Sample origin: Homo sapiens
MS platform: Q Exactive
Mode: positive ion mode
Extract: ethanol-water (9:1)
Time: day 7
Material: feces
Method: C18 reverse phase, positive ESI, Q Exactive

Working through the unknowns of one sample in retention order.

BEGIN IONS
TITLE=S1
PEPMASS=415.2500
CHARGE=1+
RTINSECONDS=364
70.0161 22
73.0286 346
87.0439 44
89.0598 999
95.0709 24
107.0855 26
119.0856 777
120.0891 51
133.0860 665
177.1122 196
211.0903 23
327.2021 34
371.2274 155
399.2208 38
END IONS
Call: [M+H]+ of C18H38O10; probably Nonaethylene glycol, OCCOCCOCCOCCOCCOCCOCCOCCOCCO or a near isomer. Likely class: Organooxygen compounds. Confidence 0.83.
Structure candidates for C18H38O10 [M+H]+, most likely first: Nonaethylene glycol, OCCOCCOCCOCCOCCOCCOCCOCCOCCO: 44%; other: 56%
Peak assignments: 73.0286 = C3H5O2+; 87.0439 = C4H7O2+; 89.0598 = C4H9O2+; 119.0856 = C9H11+; 177.1122 = C8H17O4+; 371.2274 = C16H35O9+ (loss of C2H4O)

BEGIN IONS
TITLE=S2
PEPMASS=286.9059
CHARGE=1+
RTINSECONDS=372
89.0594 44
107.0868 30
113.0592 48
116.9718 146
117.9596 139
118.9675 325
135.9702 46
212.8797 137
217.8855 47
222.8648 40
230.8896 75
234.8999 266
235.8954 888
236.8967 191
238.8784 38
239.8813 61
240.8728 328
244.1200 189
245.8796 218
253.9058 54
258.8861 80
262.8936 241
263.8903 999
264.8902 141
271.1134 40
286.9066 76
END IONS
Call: Likely inorganic or metal-containing ion. Confidence 0.80.

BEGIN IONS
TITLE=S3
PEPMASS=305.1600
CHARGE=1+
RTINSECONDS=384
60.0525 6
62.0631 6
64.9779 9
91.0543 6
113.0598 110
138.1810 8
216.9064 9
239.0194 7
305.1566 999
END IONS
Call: Candidate ion formulas, none certain: C14H25O7+, score 0.13. Fragments with one fitting formula: 91.0543 C7H7+.

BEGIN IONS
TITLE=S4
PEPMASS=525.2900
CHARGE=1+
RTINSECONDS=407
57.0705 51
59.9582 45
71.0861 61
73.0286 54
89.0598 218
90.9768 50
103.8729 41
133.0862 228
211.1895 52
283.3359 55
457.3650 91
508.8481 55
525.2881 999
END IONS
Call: [M+Na]+ of C22H46O12, probably undecaethylene glycol, OCCOCCOCCOCCOCCOCCOCCOCCOCCOCCOCCO. Likely class: Organooxygen compounds. Another ion of the same compound would help confirm this. Confidence 0.82.
Peak assignments: 57.0705 = C4H9+; 71.0861 = C5H11+; 73.0286 = C3H5O2+; 89.0598 = C4H9O2+ from *CCOCCO; 525.2881 = C22H46NaO12+ precursor

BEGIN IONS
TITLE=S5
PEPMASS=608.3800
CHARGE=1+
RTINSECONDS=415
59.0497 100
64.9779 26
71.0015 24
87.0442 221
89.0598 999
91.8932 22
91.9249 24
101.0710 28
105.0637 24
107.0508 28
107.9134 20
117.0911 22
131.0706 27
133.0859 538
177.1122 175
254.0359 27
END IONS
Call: [M+NH4]+ of C26H54O14; probably HO-PEG13-OH, OCCOCCOCCOCCOCCOCCOCCOCCOCCOCCOCCOCCOCCO or a near isomer. Likely class: Organooxygen compounds. Confidence 0.84.
Structure candidates for C26H54O14 [M+NH4]+, most likely first: HO-PEG13-OH, OCCOCCOCCOCCOCCOCCOCCOCCOCCOCCOCCOCCOCCO: 39%; other: 61%
Peak assignments: 59.0497 = C3H7O+; 87.0442 = C4H7O2+; 89.0598 = C4H9O2+; 177.1122 = C8H17O4+

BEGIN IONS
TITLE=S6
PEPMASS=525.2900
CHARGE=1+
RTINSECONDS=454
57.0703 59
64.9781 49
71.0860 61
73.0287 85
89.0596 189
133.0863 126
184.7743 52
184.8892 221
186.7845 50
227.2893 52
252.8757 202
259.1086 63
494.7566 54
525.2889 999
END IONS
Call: Best ion formula, uncertain: C22H46NaO12+. Another ion of the same compound would help confirm this.

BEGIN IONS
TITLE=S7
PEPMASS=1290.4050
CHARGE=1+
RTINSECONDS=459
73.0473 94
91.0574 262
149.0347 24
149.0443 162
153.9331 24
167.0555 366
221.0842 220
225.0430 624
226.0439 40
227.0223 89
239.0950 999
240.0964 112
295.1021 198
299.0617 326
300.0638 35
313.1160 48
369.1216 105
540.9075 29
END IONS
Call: Likely siloxane background ion. Confidence 0.95.
